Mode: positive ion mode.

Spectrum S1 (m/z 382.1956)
# strong (above 50% of base peak)
173.128 [C8H17N2O2+]
# medium (10-50%)
382.195 [C18H28N3O6+ precursor] / 269.112 / 201.123 [C9H17N2O3+] / 182.081 [C9H12NO3+] / 127.087 [C6H11N2O+] / 253.152 / 129.102 / 155.082 [C7H11N2O2+] / 136.076 [C8H10NO+] / 110.071 [C5H8N3+] / 213.123 [C10H17N2O3+]
# weak (below 10%)
174.132 / 165.055 [C9H9O3+]
Which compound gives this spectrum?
[M+H]+ of C18H27N3O6; a weak lead is Ile-Ser-Tyr, CCC(C)C(N)C(=O)NC(CO)C(=O)NC(Cc1ccc(O)cc1)C(=O)O or something close to it. Estimated probability 0.51. Eluted at 1.9 min.

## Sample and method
Organism or sample type: Mycobacterium sp. BK086
Acquired on: Q Exactive
Sample metadata: method: C18 reverse phase, positive mode, Q Exactive; strain: Mycobacterium sp. BK086; material: culture supernatant; extract: methanol-water (1:1); medium: R2A
Dataset: Populus trees 153 microbial isolates
